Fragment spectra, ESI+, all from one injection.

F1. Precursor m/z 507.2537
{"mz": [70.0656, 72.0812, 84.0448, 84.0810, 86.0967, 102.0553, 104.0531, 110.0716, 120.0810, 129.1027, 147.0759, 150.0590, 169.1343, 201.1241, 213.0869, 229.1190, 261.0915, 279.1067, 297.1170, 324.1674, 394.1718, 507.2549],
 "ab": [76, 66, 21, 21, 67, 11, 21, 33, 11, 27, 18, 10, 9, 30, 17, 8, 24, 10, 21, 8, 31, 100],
 "assignment": ["C4H8N+", "C4H10N+", "C4H6NO+", "C5H10N+", "C5H12N+", "C4H8NO2+", "", "C5H8N3+", "C8H10N+", "", "C5H11N2O3+", "", "C9H17N2O+", "C9H17N2O3+", "", "", "", "C10H16N4NaO4+", "", "", "", "C21H36N6NaO7+ (precursor)"]}
Likely formula C21H36N6O7 ([M+Na]+, ion C21H36N6NaO7+). Class: Polypeptides. This ion alone may not settle the call. tR 1.0 min.

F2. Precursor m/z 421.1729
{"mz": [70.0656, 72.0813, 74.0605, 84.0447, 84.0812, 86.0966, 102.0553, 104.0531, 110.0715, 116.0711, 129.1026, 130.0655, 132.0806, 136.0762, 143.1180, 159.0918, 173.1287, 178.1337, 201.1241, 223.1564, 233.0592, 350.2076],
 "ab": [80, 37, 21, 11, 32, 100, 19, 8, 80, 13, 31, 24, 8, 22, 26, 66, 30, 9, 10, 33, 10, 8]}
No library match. Candidate ion formulas, none certain: C19H25N4O7+ 0.09. Fragments with one fitting formula: 173.1287 C8H17N2O2+, 159.0918 C10H11N2+, 143.1180 C7H15N2O+, 136.0762 C8H10NO+, 132.0806 C9H10N+, 130.0655 C9H8N+, 116.0711 C5H10NO2+, 110.0715 C5H8N3+, 102.0553 C4H8NO2+, 86.0966 C5H12N+, 84.0812 C5H10N+, 84.0447 C4H6NO+, 74.0605 C3H8NO+, 72.0813 C4H10N+, 70.0656 C4H8N+. Possible markers: 159.0918 (tryptophan immonium), 136.0762 (tyrosine immonium), 130.0655 (indole methylene). tR 1.5 min.

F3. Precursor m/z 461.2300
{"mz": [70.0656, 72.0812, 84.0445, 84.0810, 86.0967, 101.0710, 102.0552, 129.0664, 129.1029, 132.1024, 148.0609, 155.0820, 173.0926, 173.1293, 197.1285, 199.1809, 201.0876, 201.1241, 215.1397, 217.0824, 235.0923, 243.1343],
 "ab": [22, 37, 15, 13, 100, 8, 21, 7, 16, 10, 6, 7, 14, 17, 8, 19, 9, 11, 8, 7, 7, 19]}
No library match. Candidate ion formulas, none certain: C24H33N2O7+ 0.09. Fragments with one fitting formula: 173.0926 C7H13N2O3+, 155.0820 C7H11N2O2+, 148.0609 C5H10NO4+, 132.1024 C6H14NO2+, 129.0664 C5H9N2O2+, 102.0552 C4H8NO2+, 101.0710 C4H9N2O+, 86.0967 C5H12N+, 84.0810 C5H10N+, 84.0445 C4H6NO+, 72.0812 C4H10N+, 70.0656 C4H8N+. Possible markers: 86.0967 (leucine or isoleucine immonium), 84.0445 (glutamate or glutamine fragment), 70.0656 (proline immonium). tR 1.5 min.

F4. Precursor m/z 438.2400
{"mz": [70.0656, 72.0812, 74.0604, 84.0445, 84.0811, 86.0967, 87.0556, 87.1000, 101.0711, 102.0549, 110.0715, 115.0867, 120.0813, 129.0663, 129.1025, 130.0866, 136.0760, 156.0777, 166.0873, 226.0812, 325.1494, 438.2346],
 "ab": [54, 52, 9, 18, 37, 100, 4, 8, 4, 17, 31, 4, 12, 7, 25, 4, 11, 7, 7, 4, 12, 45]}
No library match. Candidate ion formulas, none certain: C25H32N3O4+ 0.35. Fragments with one fitting formula: 136.0760 C8H10NO+, 129.0663 C5H9N2O2+, 120.0813 C8H10N+, 110.0715 C5H8N3+, 102.0549 C4H8NO2+, 86.0967 C5H12N+, 84.0811 C5H10N+, 84.0445 C4H6NO+, 74.0604 C3H8NO+, 72.0812 C4H10N+, 70.0656 C4H8N+. Possible markers: 110.0715 (histidine immonium), 86.0967 (leucine or isoleucine immonium), 84.0811 (lysine or pipecolate immonium). tR 2.0 min.

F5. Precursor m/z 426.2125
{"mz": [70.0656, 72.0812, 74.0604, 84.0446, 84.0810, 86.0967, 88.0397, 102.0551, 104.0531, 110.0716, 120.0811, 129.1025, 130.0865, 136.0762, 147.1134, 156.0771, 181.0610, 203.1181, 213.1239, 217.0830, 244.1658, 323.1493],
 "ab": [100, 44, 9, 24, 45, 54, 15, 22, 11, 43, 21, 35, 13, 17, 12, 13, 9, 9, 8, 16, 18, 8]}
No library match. No confident formula. Fragments with one fitting formula: 156.0771 C6H10N3O2+, 147.1134 C6H15N2O2+, 136.0762 C8H10NO+, 130.0865 C6H12NO2+, 120.0811 C8H10N+, 110.0716 C5H8N3+, 102.0551 C4H8NO2+, 88.0397 C3H6NO2+, 86.0967 C5H12N+, 84.0810 C5H10N+, 84.0446 C4H6NO+, 74.0604 C3H8NO+, 72.0812 C4H10N+, 70.0656 C4H8N+. Possible markers: 136.0762 (tyrosine immonium), 120.0811 (phenylalanine immonium), 110.0716 (histidine immonium). tR 2.1 min.

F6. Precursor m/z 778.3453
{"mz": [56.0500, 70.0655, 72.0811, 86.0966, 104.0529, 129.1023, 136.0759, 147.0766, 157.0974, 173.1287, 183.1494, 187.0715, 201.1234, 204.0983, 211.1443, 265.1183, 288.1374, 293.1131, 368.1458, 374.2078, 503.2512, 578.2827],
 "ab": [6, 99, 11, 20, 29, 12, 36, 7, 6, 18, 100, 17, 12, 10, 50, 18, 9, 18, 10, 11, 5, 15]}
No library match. No confident formula. Fragments with one fitting formula: 173.1287 C8H17N2O2+, 157.0974 C7H13N2O2+, 147.0766 C5H11N2O3+, 136.0759 C8H10NO+, 86.0966 C5H12N+, 72.0811 C4H10N+, 70.0655 C4H8N+, 56.0500 C3H6N+. Possible markers: 136.0759 (tyrosine immonium), 86.0966 (leucine or isoleucine immonium), 70.0655 (proline immonium). tR 2.7 min.

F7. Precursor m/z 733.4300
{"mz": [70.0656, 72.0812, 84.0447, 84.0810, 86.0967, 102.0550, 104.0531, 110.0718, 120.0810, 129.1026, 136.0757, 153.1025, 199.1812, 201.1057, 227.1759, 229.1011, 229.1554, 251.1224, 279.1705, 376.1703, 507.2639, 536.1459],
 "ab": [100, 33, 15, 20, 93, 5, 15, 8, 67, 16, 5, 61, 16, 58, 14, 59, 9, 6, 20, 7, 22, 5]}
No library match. No confident formula. Fragments with one fitting formula: 153.1025 C8H13N2O+, 136.0757 C8H10NO+, 120.0810 C8H10N+, 110.0718 C5H8N3+, 102.0550 C4H8NO2+, 86.0967 C5H12N+, 84.0810 C5H10N+, 84.0447 C4H6NO+, 72.0812 C4H10N+, 70.0656 C4H8N+. Possible markers: 120.0810 (phenylalanine immonium), 86.0967 (leucine or isoleucine immonium), 84.0810 (lysine or pipecolate immonium). tR 4.3 min.

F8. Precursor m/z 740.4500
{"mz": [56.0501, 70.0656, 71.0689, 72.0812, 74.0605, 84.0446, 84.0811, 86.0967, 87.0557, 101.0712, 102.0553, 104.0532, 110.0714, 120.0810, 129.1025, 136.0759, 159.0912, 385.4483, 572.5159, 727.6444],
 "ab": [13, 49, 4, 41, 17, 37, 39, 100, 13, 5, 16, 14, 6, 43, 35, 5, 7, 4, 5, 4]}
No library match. No confident formula. Fragments with one fitting formula: 120.0810 C8H10N+, 110.0714 C5H8N3+, 102.0553 C4H8NO2+, 87.0557 C3H7N2O+, 86.0967 C5H12N+, 84.0811 C5H10N+, 84.0446 C4H6NO+, 74.0605 C3H8NO+, 72.0812 C4H10N+, 70.0656 C4H8N+, 56.0501 C3H6N+. Possible markers: 120.0810 (phenylalanine immonium), 86.0967 (leucine or isoleucine immonium), 84.0811 (lysine or pipecolate immonium). tR 4.3 min.

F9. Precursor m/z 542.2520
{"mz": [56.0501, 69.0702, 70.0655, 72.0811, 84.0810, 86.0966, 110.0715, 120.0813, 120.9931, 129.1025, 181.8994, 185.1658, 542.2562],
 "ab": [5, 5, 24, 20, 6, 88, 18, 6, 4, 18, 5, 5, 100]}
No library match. No confident formula. Fragments with one fitting formula: 120.0813 C8H10N+, 110.0715 C5H8N3+, 86.0966 C5H12N+, 84.0810 C5H10N+, 72.0811 C4H10N+, 70.0655 C4H8N+, 69.0702 C5H9+, 56.0501 C3H6N+. Possible markers: 110.0715 (histidine immonium), 86.0966 (leucine or isoleucine immonium), 70.0655 (proline immonium). tR 4.6 min.

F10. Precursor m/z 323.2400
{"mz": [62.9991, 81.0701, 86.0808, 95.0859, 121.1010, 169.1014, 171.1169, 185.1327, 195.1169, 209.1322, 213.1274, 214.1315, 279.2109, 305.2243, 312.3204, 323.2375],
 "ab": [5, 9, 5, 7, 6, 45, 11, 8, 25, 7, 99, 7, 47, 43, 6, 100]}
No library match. No confident formula. Fragments with one fitting formula: 121.1010 C9H13+, 95.0859 C7H11+, 81.0701 C6H9+. tR 4.6 min.

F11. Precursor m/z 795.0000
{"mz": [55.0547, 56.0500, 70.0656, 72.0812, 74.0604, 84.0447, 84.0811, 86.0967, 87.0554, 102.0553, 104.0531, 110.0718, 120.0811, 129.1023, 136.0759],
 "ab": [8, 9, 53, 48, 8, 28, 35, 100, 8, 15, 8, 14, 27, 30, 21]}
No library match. No confident formula. Fragments with one fitting formula: 136.0759 C8H10NO+, 120.0811 C8H10N+, 110.0718 C5H8N3+, 102.0553 C4H8NO2+, 87.0554 C3H7N2O+, 86.0967 C5H12N+, 84.0811 C5H10N+, 84.0447 C4H6NO+, 74.0604 C3H8NO+, 72.0812 C4H10N+, 70.0656 C4H8N+, 56.0500 C3H6N+, 55.0547 C4H7+. Possible markers: 136.0759 (tyrosine immonium), 120.0811 (phenylalanine immonium), 86.0967 (leucine or isoleucine immonium). tR 4.9 min.

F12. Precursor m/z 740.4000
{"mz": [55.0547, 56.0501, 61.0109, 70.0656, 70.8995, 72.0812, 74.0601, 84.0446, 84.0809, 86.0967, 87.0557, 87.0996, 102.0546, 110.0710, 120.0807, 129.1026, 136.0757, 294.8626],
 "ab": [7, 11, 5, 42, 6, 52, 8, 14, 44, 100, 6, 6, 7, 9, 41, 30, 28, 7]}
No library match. No confident formula. Fragments with one fitting formula: 136.0757 C8H10NO+, 120.0807 C8H10N+, 110.0710 C5H8N3+, 102.0546 C4H8NO2+, 87.0557 C3H7N2O+, 86.0967 C5H12N+, 84.0809 C5H10N+, 84.0446 C4H6NO+, 74.0601 C3H8NO+, 72.0812 C4H10N+, 70.0656 C4H8N+, 56.0501 C3H6N+, 55.0547 C4H7+. Possible markers: 136.0757 (tyrosine immonium), 120.0807 (phenylalanine immonium), 86.0967 (leucine or isoleucine immonium). tR 5.3 min.

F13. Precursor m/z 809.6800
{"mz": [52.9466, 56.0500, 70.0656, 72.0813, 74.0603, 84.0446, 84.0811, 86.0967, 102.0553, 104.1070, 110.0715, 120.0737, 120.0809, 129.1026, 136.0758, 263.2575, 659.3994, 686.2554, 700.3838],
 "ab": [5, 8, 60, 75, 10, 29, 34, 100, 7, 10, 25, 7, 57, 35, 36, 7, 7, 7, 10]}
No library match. No confident formula. Fragments with one fitting formula: 136.0758 C8H10NO+, 120.0809 C8H10N+, 110.0715 C5H8N3+, 104.1070 C5H14NO+, 102.0553 C4H8NO2+, 86.0967 C5H12N+, 84.0811 C5H10N+, 84.0446 C4H6NO+, 74.0603 C3H8NO+, 72.0813 C4H10N+, 70.0656 C4H8N+, 56.0500 C3H6N+. Possible markers: 136.0758 (tyrosine immonium), 120.0809 (phenylalanine immonium), 110.0715 (histidine immonium). tR 5.6 min.

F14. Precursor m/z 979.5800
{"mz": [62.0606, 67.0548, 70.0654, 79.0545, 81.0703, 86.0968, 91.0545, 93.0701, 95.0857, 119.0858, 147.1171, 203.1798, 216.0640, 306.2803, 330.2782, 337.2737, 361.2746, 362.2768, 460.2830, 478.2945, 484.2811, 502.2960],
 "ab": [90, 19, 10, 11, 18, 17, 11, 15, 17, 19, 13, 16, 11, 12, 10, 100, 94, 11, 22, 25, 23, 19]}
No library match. No confident formula. Fragments with one fitting formula: 147.1171 C11H15+, 119.0858 C9H11+, 95.0857 C7H11+, 93.0701 C7H9+, 91.0545 C7H7+, 86.0968 C5H12N+, 81.0703 C6H9+, 79.0545 C6H7+, 70.0654 C4H8N+, 67.0548 C5H7+, 62.0606 C2H8NO+. Possible markers: 86.0968 (leucine or isoleucine immonium). tR 6.0 min.

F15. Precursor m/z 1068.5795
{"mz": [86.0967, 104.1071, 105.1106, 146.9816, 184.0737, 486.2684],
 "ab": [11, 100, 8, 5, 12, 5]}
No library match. No confident formula. Fragments with one fitting formula: 104.1071 C5H14NO+, 86.0967 C5H12N+. Possible markers: 104.1071 (choline). tR 6.5 min.

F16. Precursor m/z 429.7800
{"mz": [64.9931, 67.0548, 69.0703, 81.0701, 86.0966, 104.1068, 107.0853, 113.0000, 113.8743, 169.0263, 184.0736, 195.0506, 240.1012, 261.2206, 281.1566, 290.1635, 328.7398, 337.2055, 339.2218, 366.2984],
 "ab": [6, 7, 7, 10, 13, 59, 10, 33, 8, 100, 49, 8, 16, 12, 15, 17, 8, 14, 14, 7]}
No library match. No confident formula. Fragments with one fitting formula: 107.0853 C8H11+, 104.1068 C5H14NO+, 86.0966 C5H12N+, 81.0701 C6H9+, 69.0703 C5H9+, 67.0548 C5H7+. Possible markers: 104.1068 (choline). tR 6.5 min.

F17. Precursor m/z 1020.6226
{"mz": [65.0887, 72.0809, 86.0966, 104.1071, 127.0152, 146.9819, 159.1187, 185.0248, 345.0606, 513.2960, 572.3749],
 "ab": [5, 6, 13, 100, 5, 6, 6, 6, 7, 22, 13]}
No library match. No confident formula. Fragments with one fitting formula: 104.1071 C5H14NO+, 86.0966 C5H12N+, 72.0809 C4H10N+. Possible markers: 104.1071 (choline). tR 7.0 min.

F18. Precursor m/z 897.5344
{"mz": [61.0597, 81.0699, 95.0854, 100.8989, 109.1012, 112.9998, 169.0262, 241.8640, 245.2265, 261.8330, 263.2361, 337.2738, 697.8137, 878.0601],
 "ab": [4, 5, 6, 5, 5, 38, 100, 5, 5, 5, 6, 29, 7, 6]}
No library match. No confident formula. Fragments with one fitting formula: 109.1012 C8H13+, 95.0854 C7H11+. tR 7.1 min.

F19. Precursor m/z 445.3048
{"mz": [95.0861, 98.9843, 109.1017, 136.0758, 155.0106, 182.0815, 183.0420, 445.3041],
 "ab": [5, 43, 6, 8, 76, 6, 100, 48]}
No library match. Candidate ion formulas, none certain: C22H47NaO5P+ 0.15. Fragments with one fitting formula: 136.0758 C8H10NO+, 109.1017 C8H13+, 95.0861 C7H11+. tR 7.3 min.

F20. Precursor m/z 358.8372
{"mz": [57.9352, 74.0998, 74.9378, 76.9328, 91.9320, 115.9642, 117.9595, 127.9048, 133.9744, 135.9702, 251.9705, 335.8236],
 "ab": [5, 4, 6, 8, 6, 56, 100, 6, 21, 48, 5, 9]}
Likely inorganic or metal-containing ion. tR 8.6 min.

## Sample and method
Source: Mus musculus
Mass spectrometer: Q Exactive
Study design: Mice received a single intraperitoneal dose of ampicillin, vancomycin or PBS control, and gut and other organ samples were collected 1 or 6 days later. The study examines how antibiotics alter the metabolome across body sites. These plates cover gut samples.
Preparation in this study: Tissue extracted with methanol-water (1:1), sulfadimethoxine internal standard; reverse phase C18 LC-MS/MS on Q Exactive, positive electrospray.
This injection: material: jejunum; extract: methanol-water (1:1); method: reverse phase C18, positive ESI, Q Exactive
Title: ABX 3D Mouse Plates 1-16
Tags: 3DMouse
